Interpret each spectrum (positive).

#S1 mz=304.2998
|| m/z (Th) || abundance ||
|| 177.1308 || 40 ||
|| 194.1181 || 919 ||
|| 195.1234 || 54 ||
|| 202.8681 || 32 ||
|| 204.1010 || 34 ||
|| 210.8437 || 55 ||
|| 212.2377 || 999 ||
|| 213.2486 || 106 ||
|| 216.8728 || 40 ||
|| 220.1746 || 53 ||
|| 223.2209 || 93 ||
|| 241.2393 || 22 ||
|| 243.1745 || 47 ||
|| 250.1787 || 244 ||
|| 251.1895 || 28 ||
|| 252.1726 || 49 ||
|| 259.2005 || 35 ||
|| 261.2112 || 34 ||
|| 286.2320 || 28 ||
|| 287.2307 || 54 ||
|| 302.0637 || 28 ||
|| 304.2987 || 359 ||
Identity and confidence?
Composition C21H38N+; not identified further. A better scan would help confirm this. tR 398 s.

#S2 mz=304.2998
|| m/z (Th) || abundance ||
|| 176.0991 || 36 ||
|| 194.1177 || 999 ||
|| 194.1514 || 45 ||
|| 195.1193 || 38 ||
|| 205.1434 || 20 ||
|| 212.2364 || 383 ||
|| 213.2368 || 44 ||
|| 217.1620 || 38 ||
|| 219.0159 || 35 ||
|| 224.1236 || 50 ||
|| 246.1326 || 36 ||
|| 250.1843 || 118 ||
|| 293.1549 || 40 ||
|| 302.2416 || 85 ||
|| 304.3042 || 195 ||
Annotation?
Composition C21H38N+; not identified further. A better scan would help confirm this. Some main peaks are unassigned, so the spectrum may be mixed. tR 399 s.

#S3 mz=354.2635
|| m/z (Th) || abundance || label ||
|| 167.9901 || 92 ||  ||
|| 178.1212 || 57 ||  ||
|| 182.1177 || 999 || C10H16NO2+ (C10H20O2 lost) ||
|| 183.1204 || 82 ||  ||
|| 191.1316 || 79 ||  ||
|| 200.1268 || 730 ||  ||
|| 213.2586 || 31 ||  ||
|| 242.1333 || 34 ||  ||
|| 270.2761 || 97 ||  ||
|| 275.0282 || 47 ||  ||
|| 278.0616 || 27 ||  ||
|| 284.0366 || 61 ||  ||
|| 293.1593 || 56 ||  ||
|| 294.2432 || 145 || C18H32NO2+ (C2H4O2 lost) ||
|| 294.2759 || 67 ||  ||
|| 301.2166 || 61 || C20H29O2+ (2 H2O + NH3 lost) ||
|| 312.2468 || 317 ||  ||
|| 317.1777 || 47 ||  ||
|| 351.1456 || 68 ||  ||
Best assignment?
Ion formula probably C20H36NO4+. A better scan would help confirm this. tR 399 s.

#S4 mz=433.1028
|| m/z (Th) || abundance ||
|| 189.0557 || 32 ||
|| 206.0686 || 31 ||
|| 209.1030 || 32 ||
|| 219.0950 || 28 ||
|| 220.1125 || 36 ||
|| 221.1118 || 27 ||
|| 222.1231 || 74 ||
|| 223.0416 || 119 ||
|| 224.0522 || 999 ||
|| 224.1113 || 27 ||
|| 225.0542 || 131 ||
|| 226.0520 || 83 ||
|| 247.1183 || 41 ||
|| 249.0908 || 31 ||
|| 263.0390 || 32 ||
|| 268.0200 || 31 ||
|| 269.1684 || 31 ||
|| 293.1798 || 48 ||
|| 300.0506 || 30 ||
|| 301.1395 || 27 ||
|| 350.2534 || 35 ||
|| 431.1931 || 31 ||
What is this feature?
Unknown. tR 399 s.

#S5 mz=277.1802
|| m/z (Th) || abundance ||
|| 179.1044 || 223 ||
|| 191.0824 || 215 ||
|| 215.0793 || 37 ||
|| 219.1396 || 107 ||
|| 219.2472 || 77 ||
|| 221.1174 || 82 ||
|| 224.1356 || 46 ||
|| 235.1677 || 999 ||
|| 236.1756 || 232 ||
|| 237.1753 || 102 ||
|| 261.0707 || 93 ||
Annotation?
Composition C17H25O3+; not identified further. A better scan would help confirm this. tR 407 s.

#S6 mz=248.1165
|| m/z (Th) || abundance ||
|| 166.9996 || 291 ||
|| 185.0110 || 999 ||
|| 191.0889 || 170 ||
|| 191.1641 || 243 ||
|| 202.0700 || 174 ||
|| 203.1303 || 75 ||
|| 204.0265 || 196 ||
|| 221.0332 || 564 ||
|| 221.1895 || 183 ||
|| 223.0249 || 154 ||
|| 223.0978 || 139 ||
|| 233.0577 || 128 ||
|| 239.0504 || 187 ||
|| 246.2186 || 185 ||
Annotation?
Ion formula probably C10H19ClN3O2+. A better scan would help confirm this. Some main peaks are unassigned, so the spectrum may be mixed. tR 409 s.

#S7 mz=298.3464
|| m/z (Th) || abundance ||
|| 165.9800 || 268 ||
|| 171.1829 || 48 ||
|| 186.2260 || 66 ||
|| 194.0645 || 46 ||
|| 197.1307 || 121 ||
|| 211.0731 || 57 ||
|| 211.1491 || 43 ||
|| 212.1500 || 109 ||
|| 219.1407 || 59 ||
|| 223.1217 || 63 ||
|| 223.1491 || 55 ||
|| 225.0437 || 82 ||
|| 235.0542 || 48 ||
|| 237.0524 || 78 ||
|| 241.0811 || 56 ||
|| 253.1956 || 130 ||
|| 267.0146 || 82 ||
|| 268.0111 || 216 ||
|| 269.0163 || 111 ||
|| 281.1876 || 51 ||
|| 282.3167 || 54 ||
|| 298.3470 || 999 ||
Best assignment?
Ion formula probably C20H44N+. tR 417 s.

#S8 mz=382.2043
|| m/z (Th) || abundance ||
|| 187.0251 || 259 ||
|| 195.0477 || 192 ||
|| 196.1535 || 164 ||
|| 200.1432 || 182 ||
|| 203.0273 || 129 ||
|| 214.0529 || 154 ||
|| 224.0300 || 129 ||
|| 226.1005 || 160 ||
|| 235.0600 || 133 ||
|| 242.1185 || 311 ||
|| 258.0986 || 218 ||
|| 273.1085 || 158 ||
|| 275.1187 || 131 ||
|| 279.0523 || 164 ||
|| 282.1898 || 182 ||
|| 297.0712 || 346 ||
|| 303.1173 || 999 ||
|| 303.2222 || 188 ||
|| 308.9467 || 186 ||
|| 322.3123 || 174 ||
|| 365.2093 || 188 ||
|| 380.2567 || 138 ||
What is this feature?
Ion formula probably C20H32NO4S+. A better scan would help confirm this. Some main peaks are unassigned, so the spectrum may be mixed. tR 424 s.

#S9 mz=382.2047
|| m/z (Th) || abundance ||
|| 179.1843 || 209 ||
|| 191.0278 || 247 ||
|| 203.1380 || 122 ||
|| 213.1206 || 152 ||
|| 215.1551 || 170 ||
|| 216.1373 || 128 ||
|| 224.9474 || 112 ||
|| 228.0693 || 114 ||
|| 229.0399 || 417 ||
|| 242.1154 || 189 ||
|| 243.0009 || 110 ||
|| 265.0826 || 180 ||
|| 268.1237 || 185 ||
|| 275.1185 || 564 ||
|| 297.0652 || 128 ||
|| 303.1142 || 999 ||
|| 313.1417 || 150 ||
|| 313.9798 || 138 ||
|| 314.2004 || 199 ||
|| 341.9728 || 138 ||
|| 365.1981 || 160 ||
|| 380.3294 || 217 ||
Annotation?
Ion formula probably C20H32NO4S+. A better scan would help confirm this. Some main peaks are unassigned, so the spectrum may be mixed. tR 424 s.

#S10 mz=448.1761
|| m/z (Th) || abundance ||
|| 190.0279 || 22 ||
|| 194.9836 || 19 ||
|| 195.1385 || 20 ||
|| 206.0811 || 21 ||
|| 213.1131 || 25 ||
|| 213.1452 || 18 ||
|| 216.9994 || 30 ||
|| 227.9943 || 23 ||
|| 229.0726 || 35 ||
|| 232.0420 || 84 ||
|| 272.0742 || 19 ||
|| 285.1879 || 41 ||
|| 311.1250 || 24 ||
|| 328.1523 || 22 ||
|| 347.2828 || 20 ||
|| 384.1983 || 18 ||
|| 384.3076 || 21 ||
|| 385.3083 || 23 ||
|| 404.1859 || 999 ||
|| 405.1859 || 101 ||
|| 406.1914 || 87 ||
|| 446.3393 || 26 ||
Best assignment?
Precursor loses CO2 to 404.1859. Ranked ion formulas (unconfirmed): C21H31NNaO6S+ 0.12. tR 428 s.

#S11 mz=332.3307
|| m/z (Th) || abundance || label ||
|| 174.1250 || 18 ||  ||
|| 177.0867 || 11 ||  ||
|| 185.0100 || 10 ||  ||
|| 225.2161 || 12 ||  ||
|| 240.2681 || 999 || C16H34N+ (C7H8 lost) ||
|| 241.1506 || 15 ||  ||
|| 241.2720 || 200 ||  ||
|| 242.2795 || 27 ||  ||
|| 257.1938 || 12 ||  ||
|| 267.0873 || 10 ||  ||
|| 285.1045 || 21 ||  ||
|| 303.1227 || 11 ||  ||
|| 317.0825 || 13 ||  ||
|| 332.3304 || 570 || precursor ||
Which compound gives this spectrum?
Likely Benzyl-dimethyl-tetradecylammonium, CCCCCCCCCCCCCC[N+](C)(C)Cc1ccccc1 or a close isomer (C23H42N, [M]+). Likely class: Benzene and substituted derivatives. A better scan would help confirm this. tR 430 s.
Possible structures for C23H42N [M]+ (probability): Benzyl-dimethyl-tetradecylammonium, CCCCCCCCCCCCCC[N+](C)(C)Cc1ccccc1 0.71; benzyl-dodecyl-diethylazanium, CCCCCCCCCCCC[N+](CC)(CC)Cc1ccccc1 0.03; not listed 0.26

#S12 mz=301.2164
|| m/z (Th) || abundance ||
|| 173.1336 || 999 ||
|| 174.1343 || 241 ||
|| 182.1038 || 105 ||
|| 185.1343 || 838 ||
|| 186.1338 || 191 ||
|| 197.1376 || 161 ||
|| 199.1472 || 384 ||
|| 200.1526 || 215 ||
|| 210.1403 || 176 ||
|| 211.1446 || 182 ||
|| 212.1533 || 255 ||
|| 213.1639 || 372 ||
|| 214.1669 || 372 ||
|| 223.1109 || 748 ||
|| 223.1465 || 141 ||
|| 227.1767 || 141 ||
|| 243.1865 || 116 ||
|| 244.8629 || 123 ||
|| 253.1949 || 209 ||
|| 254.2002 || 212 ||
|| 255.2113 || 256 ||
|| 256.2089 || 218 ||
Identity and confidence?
Composition C20H29O2+; not identified further. tR 432 s.

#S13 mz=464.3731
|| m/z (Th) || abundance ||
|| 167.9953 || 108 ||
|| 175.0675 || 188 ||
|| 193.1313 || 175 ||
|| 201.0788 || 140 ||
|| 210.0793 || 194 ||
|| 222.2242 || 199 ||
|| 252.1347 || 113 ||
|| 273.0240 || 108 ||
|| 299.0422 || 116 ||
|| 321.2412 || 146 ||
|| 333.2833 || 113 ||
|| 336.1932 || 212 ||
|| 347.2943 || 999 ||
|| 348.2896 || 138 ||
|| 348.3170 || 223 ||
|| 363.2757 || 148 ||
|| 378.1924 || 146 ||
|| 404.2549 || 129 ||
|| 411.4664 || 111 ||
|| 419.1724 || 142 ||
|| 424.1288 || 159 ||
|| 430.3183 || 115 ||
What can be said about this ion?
Ion formula probably C28H50NO4+. tR 437 s.

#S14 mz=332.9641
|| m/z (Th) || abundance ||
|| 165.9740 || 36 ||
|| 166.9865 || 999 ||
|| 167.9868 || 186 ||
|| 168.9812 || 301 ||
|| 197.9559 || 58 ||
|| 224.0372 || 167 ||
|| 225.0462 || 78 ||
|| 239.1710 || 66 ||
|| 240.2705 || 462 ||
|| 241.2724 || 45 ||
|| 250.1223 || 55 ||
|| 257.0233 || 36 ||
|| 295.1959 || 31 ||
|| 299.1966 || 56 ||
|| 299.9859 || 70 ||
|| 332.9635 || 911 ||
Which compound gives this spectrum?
Likely inorganic or metal-containing ion. A better scan would help confirm this. tR 440 s.

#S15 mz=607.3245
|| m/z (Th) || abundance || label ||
|| 245.0782 || 955 || C12H14NaO4+ ||
|| 246.0779 || 48 ||  ||
|| 247.1076 || 32 ||  ||
|| 253.1518 || 38 ||  ||
|| 257.1912 || 27 ||  ||
|| 263.0939 || 29 ||  ||
|| 299.2513 || 35 ||  ||
|| 315.0673 || 31 ||  ||
|| 315.1574 || 999 ||  ||
|| 316.1605 || 202 ||  ||
|| 321.2552 || 28 ||  ||
|| 327.2151 || 28 ||  ||
|| 328.2325 || 30 ||  ||
|| 334.1620 || 28 ||  ||
|| 353.2529 || 46 || C17H37O7+ ||
|| 355.2166 || 28 ||  ||
|| 389.1652 || 29 ||  ||
|| 465.2207 || 46 ||  ||
|| 526.6341 || 36 ||  ||
|| 531.2819 || 28 ||  ||
|| 555.6490 || 42 ||  ||
|| 605.4237 || 231 ||  ||
Which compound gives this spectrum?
Ion formula probably C34H48NaO8+. tR 441 s.

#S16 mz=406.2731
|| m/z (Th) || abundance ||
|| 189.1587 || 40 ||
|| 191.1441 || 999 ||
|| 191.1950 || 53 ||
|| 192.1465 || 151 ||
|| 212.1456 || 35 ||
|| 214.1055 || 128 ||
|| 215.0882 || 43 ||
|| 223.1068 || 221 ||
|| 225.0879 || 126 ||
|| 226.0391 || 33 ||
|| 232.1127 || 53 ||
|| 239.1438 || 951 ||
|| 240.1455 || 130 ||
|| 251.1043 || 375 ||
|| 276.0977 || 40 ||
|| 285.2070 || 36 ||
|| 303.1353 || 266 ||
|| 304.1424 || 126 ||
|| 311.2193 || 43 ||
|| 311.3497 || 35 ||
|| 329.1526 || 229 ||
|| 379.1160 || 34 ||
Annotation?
Ion formula probably C27H36NO2+. A better scan would help confirm this. tR 445 s.

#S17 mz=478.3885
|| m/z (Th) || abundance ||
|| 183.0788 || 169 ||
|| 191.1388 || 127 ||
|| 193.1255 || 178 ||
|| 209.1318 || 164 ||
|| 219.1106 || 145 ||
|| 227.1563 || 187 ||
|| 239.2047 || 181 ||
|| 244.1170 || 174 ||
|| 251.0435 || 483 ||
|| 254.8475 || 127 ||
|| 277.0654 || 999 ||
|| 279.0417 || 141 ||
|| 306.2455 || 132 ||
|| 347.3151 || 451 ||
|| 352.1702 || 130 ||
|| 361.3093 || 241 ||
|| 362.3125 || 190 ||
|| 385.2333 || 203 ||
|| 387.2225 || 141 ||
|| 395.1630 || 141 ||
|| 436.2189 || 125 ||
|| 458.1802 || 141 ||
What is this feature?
Ion formula probably C29H52NO4+. A better scan would help confirm this. Some main peaks are unassigned, so the spectrum may be mixed. tR 448 s.

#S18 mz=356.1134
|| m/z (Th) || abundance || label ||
|| 167.9903 || 135 ||  ||
|| 180.0063 || 94 || C9H8S2+• ||
|| 181.9843 || 91 || C8H6OS2+• ||
|| 189.1271 || 130 || C13H17O+ (C7H5NS2 lost) ||
|| 190.1327 || 149 ||  ||
|| 191.1452 || 109 ||  ||
|| 206.0131 || 135 ||  ||
|| 207.1378 || 73 ||  ||
|| 224.0571 || 88 || C11H14NS2+ (C9H8O lost) ||
|| 240.0535 || 113 ||  ||
|| 261.0577 || 85 ||  ||
|| 266.0671 || 191 || C13H16NOS2+ (C7H6 lost) ||
|| 267.0698 || 116 || C16H13NOS+• ||
|| 270.3045 || 80 ||  ||
|| 297.1167 || 75 || C18H19NOS+• ||
|| 300.0516 || 606 || C16H14NOS2+ (C4H8 lost) ||
|| 308.1077 || 133 ||  ||
|| 322.1227 || 253 ||  ||
|| 324.1363 || 77 ||  ||
|| 337.1118 || 97 ||  ||
|| 338.3630 || 75 ||  ||
|| 356.1120 || 999 || precursor ||
What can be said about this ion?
Likely formula C20H21NOS2 ([M+H]+, ion C20H22NOS2+). A better scan would help confirm this. tR 456 s.

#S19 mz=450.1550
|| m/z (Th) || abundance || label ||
|| 189.1277 || 46 || C13H17O+ ||
|| 195.0840 || 47 || C11H15OS+ ||
|| 199.1127 || 40 ||  ||
|| 211.1056 || 40 ||  ||
|| 227.1054 || 116 || C15H15O2+ ||
|| 241.1197 || 53 ||  ||
|| 241.1590 || 37 ||  ||
|| 260.0195 || 481 || C13H10NOS2+ (C13H18O lost) ||
|| 261.0220 || 71 ||  ||
|| 262.0175 || 67 ||  ||
|| 269.1520 || 179 || C18H21O2+ (C8H7NS2 lost) ||
|| 283.1671 || 91 ||  ||
|| 300.0476 || 83 || C19H10NOS+ (C7H18OS lost) ||
|| 316.0822 || 999 || C17H18NOS2+ (C9H10O lost) ||
|| 317.0845 || 201 ||  ||
|| 318.0789 || 82 ||  ||
|| 356.1151 || 118 || C20H22NOS2+ (C6H6O lost) ||
|| 357.1150 || 38 ||  ||
|| 394.0930 || 851 || C22H20NO2S2+ (C4H8 lost) ||
|| 395.0959 || 190 ||  ||
|| 396.0937 || 125 ||  ||
|| 450.1552 || 544 || precursor ||
Best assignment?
Ion formula probably C26H28NO2S2+. tR 456 s.

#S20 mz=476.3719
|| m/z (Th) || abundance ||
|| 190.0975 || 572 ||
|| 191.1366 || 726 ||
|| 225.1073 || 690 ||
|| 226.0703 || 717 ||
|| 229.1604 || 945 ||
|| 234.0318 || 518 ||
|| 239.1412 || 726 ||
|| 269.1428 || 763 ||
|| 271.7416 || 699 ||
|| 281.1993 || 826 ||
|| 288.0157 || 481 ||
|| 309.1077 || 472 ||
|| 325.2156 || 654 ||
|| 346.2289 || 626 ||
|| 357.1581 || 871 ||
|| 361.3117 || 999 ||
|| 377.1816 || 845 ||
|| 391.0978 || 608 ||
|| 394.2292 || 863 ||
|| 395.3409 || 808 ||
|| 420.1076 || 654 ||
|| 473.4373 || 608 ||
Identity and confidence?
Ion formula probably C29H50NO4+. A better scan would help confirm this. Some main peaks are unassigned, so the spectrum may be mixed. tR 458 s.

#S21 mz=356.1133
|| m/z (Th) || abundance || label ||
|| 173.0299 || 33 ||  ||
|| 175.1152 || 126 ||  ||
|| 179.9927 || 52 || C8H6NS2+ (C12H16O lost) ||
|| 189.1268 || 309 || C13H17O+ (C7H5NS2 lost) ||
|| 190.1320 || 149 ||  ||
|| 191.1387 || 40 ||  ||
|| 193.0667 || 29 ||  ||
|| 194.0087 || 39 || C9H8NS2+ (C11H14O lost) ||
|| 206.0125 || 30 ||  ||
|| 207.0843 || 86 || C12H15OS+ (C8H7NS lost) ||
|| 208.0894 || 46 ||  ||
|| 265.0555 || 53 || C16H11NOS+• ||
|| 266.0635 || 267 || C16H12NOS+ (C4H10S lost) ||
|| 267.0631 || 42 ||  ||
|| 300.0523 || 473 || C16H14NOS2+ (C4H8 lost) ||
|| 301.0501 || 74 ||  ||
|| 308.1118 || 45 ||  ||
|| 322.1259 || 236 || C20H20NOS+ (H2S lost) ||
|| 323.1302 || 89 ||  ||
|| 336.3228 || 165 ||  ||
|| 354.2777 || 38 ||  ||
|| 356.1129 || 999 || precursor ||
Best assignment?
Likely formula C20H21NOS2 ([M+H]+, ion C20H22NOS2+). tR 463 s.

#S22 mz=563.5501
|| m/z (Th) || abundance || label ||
|| 177.1277 || 28 ||  ||
|| 187.0744 || 11 ||  ||
|| 191.1447 || 72 ||  ||
|| 200.2003 || 374 || C12H26NO+ ||
|| 201.2098 || 23 ||  ||
|| 271.2051 || 11 ||  ||
|| 277.2698 || 14 ||  ||
|| 282.2781 || 999 || C18H36NO+ ||
|| 283.2826 || 240 ||  ||
|| 284.2805 || 26 ||  ||
|| 285.1667 || 14 ||  ||
|| 290.9308 || 13 ||  ||
|| 291.1214 || 15 ||  ||
|| 301.2127 || 56 ||  ||
|| 302.2136 || 28 ||  ||
|| 307.2112 || 26 ||  ||
|| 311.1548 || 12 ||  ||
|| 311.3057 || 27 ||  ||
|| 394.1242 || 12 ||  ||
|| 447.1964 || 12 ||  ||
|| 459.2862 || 12 ||  ||
|| 479.3508 || 18 ||  ||
Identity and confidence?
Ion formula probably C36H71N2O2+. A better scan would help confirm this. tR 468 s.

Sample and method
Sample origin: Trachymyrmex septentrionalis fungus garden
Instrument: maXis
This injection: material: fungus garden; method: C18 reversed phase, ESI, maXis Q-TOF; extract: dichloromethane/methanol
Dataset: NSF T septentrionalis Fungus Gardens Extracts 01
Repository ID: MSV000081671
